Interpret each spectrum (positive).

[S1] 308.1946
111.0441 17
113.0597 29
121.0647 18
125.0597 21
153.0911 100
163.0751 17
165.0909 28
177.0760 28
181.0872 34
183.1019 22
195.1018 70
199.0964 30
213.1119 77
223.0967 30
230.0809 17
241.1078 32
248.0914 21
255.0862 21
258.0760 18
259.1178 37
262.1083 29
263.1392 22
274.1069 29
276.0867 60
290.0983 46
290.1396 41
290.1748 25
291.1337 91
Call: Low-mass fragments fit 153.0911 C9H13O2+, 125.0597 C7H9O2+, 113.0597 C6H9O2+. Elutes at 200 s.

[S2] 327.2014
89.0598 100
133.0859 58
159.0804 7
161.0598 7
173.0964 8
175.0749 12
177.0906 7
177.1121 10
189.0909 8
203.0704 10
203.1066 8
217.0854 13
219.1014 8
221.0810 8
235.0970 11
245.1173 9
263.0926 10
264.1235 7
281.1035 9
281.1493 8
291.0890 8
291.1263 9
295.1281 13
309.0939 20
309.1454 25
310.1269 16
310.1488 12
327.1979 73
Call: Low-mass fragments fit 133.0859 C6H13O3+, 89.0598 C4H9O2+. Commonly read as 133.0859 (polyethylene glycol unit), 89.0598 (polyethylene glycol unit), though other structures fit. Formula candidates: C14H31O8+ (score 0.25, explains 34%). Elutes at 200 s.

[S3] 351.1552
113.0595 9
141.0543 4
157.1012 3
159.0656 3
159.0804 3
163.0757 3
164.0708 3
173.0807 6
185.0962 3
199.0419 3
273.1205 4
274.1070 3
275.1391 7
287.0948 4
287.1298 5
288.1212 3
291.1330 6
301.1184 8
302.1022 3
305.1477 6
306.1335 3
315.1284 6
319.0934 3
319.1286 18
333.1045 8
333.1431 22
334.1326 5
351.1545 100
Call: Precursor loses CH4O to 319.1286, CH3NO to 306.1335. Tentative composition C17H23N2O6+. Confidence 0.85. Elutes at 203 s.

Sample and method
Source given for the study: environmental samples
MS platform: Q Exactive
Preparation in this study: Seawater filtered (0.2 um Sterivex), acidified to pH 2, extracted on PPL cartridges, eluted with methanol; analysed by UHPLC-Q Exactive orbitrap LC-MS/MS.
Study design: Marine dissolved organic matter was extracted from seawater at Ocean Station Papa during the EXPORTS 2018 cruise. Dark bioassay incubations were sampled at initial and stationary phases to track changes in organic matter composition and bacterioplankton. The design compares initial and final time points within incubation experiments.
Setting: dark incubation experiment
Extract: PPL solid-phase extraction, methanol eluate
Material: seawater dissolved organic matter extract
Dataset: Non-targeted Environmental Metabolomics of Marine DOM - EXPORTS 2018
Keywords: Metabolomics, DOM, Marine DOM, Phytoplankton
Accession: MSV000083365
